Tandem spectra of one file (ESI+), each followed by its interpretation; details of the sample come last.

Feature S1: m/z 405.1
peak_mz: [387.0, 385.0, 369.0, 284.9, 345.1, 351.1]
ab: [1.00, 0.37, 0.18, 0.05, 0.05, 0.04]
Reads as inorganic or metal-containing ion.

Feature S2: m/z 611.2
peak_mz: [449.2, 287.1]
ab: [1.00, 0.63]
Tentative composition C27H31O16+.

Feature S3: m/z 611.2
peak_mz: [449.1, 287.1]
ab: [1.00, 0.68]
Tentative composition C27H31O16+.

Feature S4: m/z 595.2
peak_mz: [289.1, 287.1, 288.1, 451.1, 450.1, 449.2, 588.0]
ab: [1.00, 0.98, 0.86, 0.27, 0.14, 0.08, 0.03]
Tentative composition C27H31O15+. Class: Flavonoids.
Chance of each structure for C27H31O15 [M]+: 0.39 Cyanidin-3-O-rutinoside, CC1OC(OCC2OC(Oc3cc4c(O)cc(O)cc4[o+]c3-c3ccc(O)c(O)c3)C(O)C(O)C2O)C(O)C(O)C1O; 0.61 other

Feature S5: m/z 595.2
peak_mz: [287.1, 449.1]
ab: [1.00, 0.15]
[M]+ of C27H31O15; a weak lead is Cyanidin-3-O-rutinoside, CC1OC(OCC2OC(Oc3cc4c(O)cc(O)cc4[o+]c3-c3ccc(O)c(O)c3)C(O)C(O)C2O)C(O)C(O)C1O or something close to it. This scan alone may not settle the call.
Chance of each structure for C27H31O15 [M]+: 0.43 Cyanidin-3-O-rutinoside, CC1OC(OCC2OC(Oc3cc4c(O)cc(O)cc4[o+]c3-c3ccc(O)c(O)c3)C(O)C(O)C2O)C(O)C(O)C1O; 0.57 other

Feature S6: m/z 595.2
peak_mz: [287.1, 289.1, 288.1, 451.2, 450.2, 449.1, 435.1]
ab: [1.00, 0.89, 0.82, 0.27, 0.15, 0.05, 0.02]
[M]+ of C27H31O15; a weak lead is Cyanidin-3-O-rutinoside, CC1OC(OCC2OC(Oc3cc4c(O)cc(O)cc4[o+]c3-c3ccc(O)c(O)c3)C(O)C(O)C2O)C(O)C(O)C1O or something close to it. This scan alone may not settle the call.
Chance of each structure for C27H31O15 [M]+: 0.43 Cyanidin-3-O-rutinoside, CC1OC(OCC2OC(Oc3cc4c(O)cc(O)cc4[o+]c3-c3ccc(O)c(O)c3)C(O)C(O)C2O)C(O)C(O)C1O; 0.57 other

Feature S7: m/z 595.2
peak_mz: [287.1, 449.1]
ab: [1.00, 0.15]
[M]+ of C27H31O15; a weak lead is Cyanidin-3-O-rutinoside, CC1OC(OCC2OC(Oc3cc4c(O)cc(O)cc4[o+]c3-c3ccc(O)c(O)c3)C(O)C(O)C2O)C(O)C(O)C1O or something close to it. This scan alone may not settle the call.
Chance of each structure for C27H31O15 [M]+: 0.56 Cyanidin-3-O-rutinoside, CC1OC(OCC2OC(Oc3cc4c(O)cc(O)cc4[o+]c3-c3ccc(O)c(O)c3)C(O)C(O)C2O)C(O)C(O)C1O; 0.44 other

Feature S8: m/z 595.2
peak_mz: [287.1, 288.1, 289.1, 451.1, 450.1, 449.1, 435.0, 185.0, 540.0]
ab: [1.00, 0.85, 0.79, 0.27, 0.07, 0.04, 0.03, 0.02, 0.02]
Tentative composition C27H31O15+.

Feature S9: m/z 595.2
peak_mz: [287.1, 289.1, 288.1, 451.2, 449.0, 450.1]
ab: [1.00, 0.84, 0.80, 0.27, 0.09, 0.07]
[M]+ of C27H31O15; a weak lead is Cyanidin-3-O-rutinoside, CC1OC(OCC2OC(Oc3cc4c(O)cc(O)cc4[o+]c3-c3ccc(O)c(O)c3)C(O)C(O)C2O)C(O)C(O)C1O or something close to it.
Chance of each structure for C27H31O15 [M]+: 0.51 Cyanidin-3-O-rutinoside, CC1OC(OCC2OC(Oc3cc4c(O)cc(O)cc4[o+]c3-c3ccc(O)c(O)c3)C(O)C(O)C2O)C(O)C(O)C1O; 0.49 other

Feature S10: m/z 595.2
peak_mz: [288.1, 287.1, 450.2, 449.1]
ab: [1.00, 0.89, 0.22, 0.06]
Composition C27H31O15+; not identified further.

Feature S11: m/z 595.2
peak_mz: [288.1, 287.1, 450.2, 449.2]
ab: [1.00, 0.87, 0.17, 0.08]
[M]+ of C27H31O15; probably Cyanidin-3-O-rutinoside, CC1OC(OCC2OC(Oc3cc4c(O)cc(O)cc4[o+]c3-c3ccc(O)c(O)c3)C(O)C(O)C2O)C(O)C(O)C1O or a near isomer. This scan alone may not settle the call.
Chance of each structure: 0.43 Cyanidin-3-O-rutinoside, CC1OC(OCC2OC(Oc3cc4c(O)cc(O)cc4[o+]c3-c3ccc(O)c(O)c3)C(O)C(O)C2O)C(O)C(O)C1O as [M]+; 0.15 kaempferol-3-O-rutinoside, CC1OC(OCC2OC(Oc3c(-c4ccc(O)cc4)oc4cc(O)cc(O)c4c3=O)C(O)C(O)C2O)C(O)C(O)C1O as [M+H]+; 0.04 Datiscetin-3-O-rutinoside, CC1OC(OCC2OC(Oc3c(-c4ccccc4O)oc4cc(O)cc(O)c4c3=O)C(O)C(O)C2O)C(O)C(O)C1O as [M+H]+; 0.03 Kaempferol-7-O-neohesperidoside, CC1OC(OC2C(Oc3cc(O)c4c(=O)c(O)c(-c5ccc(O)cc5)oc4c3)OC(CO)C(O)C2O)C(O)C(O)C1O as [M+H]+; 0.03 CC1OC(Oc2cc3c(O)cc(O)cc3[o+]c2-c2ccc(O)c(O)c2)C(OC2OC(CO)C(O)C(O)C2O)C(O)C1O as [M]+; 0.32 other

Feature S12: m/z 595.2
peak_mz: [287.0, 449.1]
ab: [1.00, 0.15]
[M]+ of C27H31O15; probably Cyanidin-3-O-rutinoside, CC1OC(OCC2OC(Oc3cc4c(O)cc(O)cc4[o+]c3-c3ccc(O)c(O)c3)C(O)C(O)C2O)C(O)C(O)C1O or a near isomer. Class: Flavonoids. This scan alone may not settle the call.
Chance of each structure: 0.43 Cyanidin-3-O-rutinoside, CC1OC(OCC2OC(Oc3cc4c(O)cc(O)cc4[o+]c3-c3ccc(O)c(O)c3)C(O)C(O)C2O)C(O)C(O)C1O as [M]+; 0.15 kaempferol-3-O-rutinoside, CC1OC(OCC2OC(Oc3c(-c4ccc(O)cc4)oc4cc(O)cc(O)c4c3=O)C(O)C(O)C2O)C(O)C(O)C1O as [M+H]+; 0.04 Datiscetin-3-O-rutinoside, CC1OC(OCC2OC(Oc3c(-c4ccccc4O)oc4cc(O)cc(O)c4c3=O)C(O)C(O)C2O)C(O)C(O)C1O as [M+H]+; 0.03 Kaempferol-7-O-neohesperidoside, CC1OC(OC2C(Oc3cc(O)c4c(=O)c(O)c(-c5ccc(O)cc5)oc4c3)OC(CO)C(O)C2O)C(O)C(O)C1O as [M+H]+; 0.03 CC1OC(Oc2cc3c(O)cc(O)cc3[o+]c2-c2ccc(O)c(O)c2)C(OC2OC(CO)C(O)C(O)C2O)C(O)C1O as [M]+; 0.32 other

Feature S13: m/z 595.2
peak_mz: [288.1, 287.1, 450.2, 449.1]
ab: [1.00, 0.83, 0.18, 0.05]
[M]+ of C27H31O15; a weak lead is Cyanidin-3-O-rutinoside, CC1OC(OCC2OC(Oc3cc4c(O)cc(O)cc4[o+]c3-c3ccc(O)c(O)c3)C(O)C(O)C2O)C(O)C(O)C1O or something close to it. Class: Flavonoids.
Chance of each structure: 0.61 Cyanidin-3-O-rutinoside, CC1OC(OCC2OC(Oc3cc4c(O)cc(O)cc4[o+]c3-c3ccc(O)c(O)c3)C(O)C(O)C2O)C(O)C(O)C1O as [M]+; 0.04 kaempferol-3-O-rutinoside, CC1OC(OCC2OC(Oc3c(-c4ccc(O)cc4)oc4cc(O)cc(O)c4c3=O)C(O)C(O)C2O)C(O)C(O)C1O as [M+H]+; 0.03 CC1OC(Oc2cc3c(O)cc(O)cc3[o+]c2-c2ccc(O)c(O)c2)C(OC2OC(CO)C(O)C(O)C2O)C(O)C1O as [M]+; 0.03 CC1OC(Oc2cc(O)cc3oc(-c4ccc(O)cc4)c(OC4OC(CO)C(O)C(O)C4O)c(=O)c23)C(O)C(O)C1O as [M+H]+; 0.29 other

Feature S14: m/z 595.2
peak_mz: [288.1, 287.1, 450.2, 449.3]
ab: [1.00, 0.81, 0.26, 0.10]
Tentative composition C27H31O15+.

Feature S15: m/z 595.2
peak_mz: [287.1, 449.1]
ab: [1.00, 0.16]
Tentative composition C27H31O15+.
Chance of each structure: 0.30 kaempferol-3-O-rutinoside, CC1OC(OCC2OC(Oc3c(-c4ccc(O)cc4)oc4cc(O)cc(O)c4c3=O)C(O)C(O)C2O)C(O)C(O)C1O as [M+H]+; 0.03 Cyanidin-3-O-rutinoside, CC1OC(OCC2OC(Oc3cc4c(O)cc(O)cc4[o+]c3-c3ccc(O)c(O)c3)C(O)C(O)C2O)C(O)C(O)C1O as [M]+; 0.67 other

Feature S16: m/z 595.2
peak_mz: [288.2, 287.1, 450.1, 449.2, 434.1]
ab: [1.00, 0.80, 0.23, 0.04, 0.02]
Composition C27H31O15+; not identified further. Class: Flavonoids. This scan alone may not settle the call.

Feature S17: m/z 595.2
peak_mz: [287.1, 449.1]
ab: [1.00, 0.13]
Tentative composition C27H31O15+. This scan alone may not settle the call.

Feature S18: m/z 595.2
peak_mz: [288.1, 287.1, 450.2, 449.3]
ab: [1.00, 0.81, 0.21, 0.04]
Tentative composition C27H31O15+.

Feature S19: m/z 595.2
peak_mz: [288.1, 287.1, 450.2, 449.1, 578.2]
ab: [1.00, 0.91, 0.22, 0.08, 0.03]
[M]+ of C27H31O15; a weak lead is Cyanidin-3-O-rutinoside, CC1OC(OCC2OC(Oc3cc4c(O)cc(O)cc4[o+]c3-c3ccc(O)c(O)c3)C(O)C(O)C2O)C(O)C(O)C1O or something close to it.
Chance of each structure: 0.61 Cyanidin-3-O-rutinoside, CC1OC(OCC2OC(Oc3cc4c(O)cc(O)cc4[o+]c3-c3ccc(O)c(O)c3)C(O)C(O)C2O)C(O)C(O)C1O as [M]+; 0.08 Veronicastroside, CC1OC(OC2C(Oc3cc(O)c4c(=O)cc(-c5ccc(O)c(O)c5)oc4c3)OC(CO)C(O)C2O)C(O)C(O)C1O as [M+H]+; 0.06 Datiscetin-3-O-rutinoside, CC1OC(OCC2OC(Oc3c(-c4ccccc4O)oc4cc(O)cc(O)c4c3=O)C(O)C(O)C2O)C(O)C(O)C1O as [M+H]+; 0.05 Cyanidin-3-O-rutinoside, CC1OC(OCC2OC(Oc3cc4c(O)cc(O)cc4[o+]c3-c3ccc(O)c([O-])c3)C(O)C(O)C2O)C(O)C(O)C1O as [M+H]+; 0.20 other

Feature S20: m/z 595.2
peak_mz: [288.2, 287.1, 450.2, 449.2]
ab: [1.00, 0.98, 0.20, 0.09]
Tentative composition C27H31O15+.

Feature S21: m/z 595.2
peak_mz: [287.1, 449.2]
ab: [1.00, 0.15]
Tentative composition C27H31O15+.
Chance of each structure: 0.30 kaempferol-3-O-rutinoside, CC1OC(OCC2OC(Oc3c(-c4ccc(O)cc4)oc4cc(O)cc(O)c4c3=O)C(O)C(O)C2O)C(O)C(O)C1O as [M+H]+; 0.03 Cyanidin-3-O-rutinoside, CC1OC(OCC2OC(Oc3cc4c(O)cc(O)cc4[o+]c3-c3ccc(O)c(O)c3)C(O)C(O)C2O)C(O)C(O)C1O as [M]+; 0.67 other

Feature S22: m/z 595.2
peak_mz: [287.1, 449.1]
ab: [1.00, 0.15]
Composition C27H31O15+; not identified further. Class: Flavonoids.

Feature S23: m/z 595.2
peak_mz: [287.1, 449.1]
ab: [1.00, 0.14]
Tentative composition C27H31O15+.

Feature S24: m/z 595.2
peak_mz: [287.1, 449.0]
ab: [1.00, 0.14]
[M]+ of C27H31O15; a weak lead is Cyanidin-3-O-rutinoside, CC1OC(OCC2OC(Oc3cc4c(O)cc(O)cc4[o+]c3-c3ccc(O)c(O)c3)C(O)C(O)C2O)C(O)C(O)C1O or something close to it.
Chance of each structure: 0.41 Cyanidin-3-O-rutinoside, CC1OC(OCC2OC(Oc3cc4c(O)cc(O)cc4[o+]c3-c3ccc(O)c(O)c3)C(O)C(O)C2O)C(O)C(O)C1O as [M]+; 0.03 kaempferol-3-O-rutinoside, CC1OC(OCC2OC(Oc3c(-c4ccc(O)cc4)oc4cc(O)cc(O)c4c3=O)C(O)C(O)C2O)C(O)C(O)C1O as [M+H]+; 0.56 other

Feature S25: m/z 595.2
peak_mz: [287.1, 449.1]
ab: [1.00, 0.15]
[M]+ of C27H31O15; a weak lead is Cyanidin-3-O-rutinoside, CC1OC(OCC2OC(Oc3cc4c(O)cc(O)cc4[o+]c3-c3ccc(O)c(O)c3)C(O)C(O)C2O)C(O)C(O)C1O or something close to it.
Chance of each structure: 0.48 Cyanidin-3-O-rutinoside, CC1OC(OCC2OC(Oc3cc4c(O)cc(O)cc4[o+]c3-c3ccc(O)c(O)c3)C(O)C(O)C2O)C(O)C(O)C1O as [M]+; 0.04 kaempferol-3-O-rutinoside, CC1OC(OCC2OC(Oc3c(-c4ccc(O)cc4)oc4cc(O)cc(O)c4c3=O)C(O)C(O)C2O)C(O)C(O)C1O as [M+H]+; 0.03 CC1OC(OC2C(CO)OC(Oc3cc4c(O)cc(O)cc4[o+]c3-c3ccc(O)c(O)c3)C(O)C2O)C(O)C(O)C1O as [M]+; 0.03 CC1OC(OC2C(Oc3cc4c(O)cc(O)cc4[o+]c3-c3ccc(O)c(O)c3)OC(CO)C(O)C2O)C(O)C(O)C1O as [M]+; 0.42 other

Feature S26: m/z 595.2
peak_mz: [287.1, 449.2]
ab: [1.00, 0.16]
Tentative composition C27H31O15+.
Chance of each structure: 0.30 kaempferol-3-O-rutinoside, CC1OC(OCC2OC(Oc3c(-c4ccc(O)cc4)oc4cc(O)cc(O)c4c3=O)C(O)C(O)C2O)C(O)C(O)C1O as [M+H]+; 0.04 Cyanidin-3-O-rutinoside, CC1OC(OCC2OC(Oc3cc4c(O)cc(O)cc4[o+]c3-c3ccc(O)c(O)c3)C(O)C(O)C2O)C(O)C(O)C1O as [M]+; 0.66 other

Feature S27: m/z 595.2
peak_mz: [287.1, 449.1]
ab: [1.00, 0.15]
[M]+ of C27H31O15; a weak lead is Cyanidin-3-O-rutinoside, CC1OC(OCC2OC(Oc3cc4c(O)cc(O)cc4[o+]c3-c3ccc(O)c(O)c3)C(O)C(O)C2O)C(O)C(O)C1O or something close to it.
Chance of each structure: 0.48 Cyanidin-3-O-rutinoside, CC1OC(OCC2OC(Oc3cc4c(O)cc(O)cc4[o+]c3-c3ccc(O)c(O)c3)C(O)C(O)C2O)C(O)C(O)C1O as [M]+; 0.11 kaempferol-3-O-rutinoside, CC1OC(OCC2OC(Oc3c(-c4ccc(O)cc4)oc4cc(O)cc(O)c4c3=O)C(O)C(O)C2O)C(O)C(O)C1O as [M+H]+; 0.41 other

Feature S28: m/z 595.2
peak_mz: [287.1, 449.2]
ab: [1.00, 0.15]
[M]+ of C27H31O15; a weak lead is Cyanidin-3-O-rutinoside, CC1OC(OCC2OC(Oc3cc4c(O)cc(O)cc4[o+]c3-c3ccc(O)c(O)c3)C(O)C(O)C2O)C(O)C(O)C1O or something close to it. Class: Flavonoids.
Chance of each structure for C27H31O15 [M]+: 0.48 Cyanidin-3-O-rutinoside, CC1OC(OCC2OC(Oc3cc4c(O)cc(O)cc4[o+]c3-c3ccc(O)c(O)c3)C(O)C(O)C2O)C(O)C(O)C1O; 0.52 other

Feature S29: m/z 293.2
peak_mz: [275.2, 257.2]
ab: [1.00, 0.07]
Likely formula C18H28O3 ([M+H]+, ion C18H29O3+).

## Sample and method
Mass spectrometer: LTQ-FT
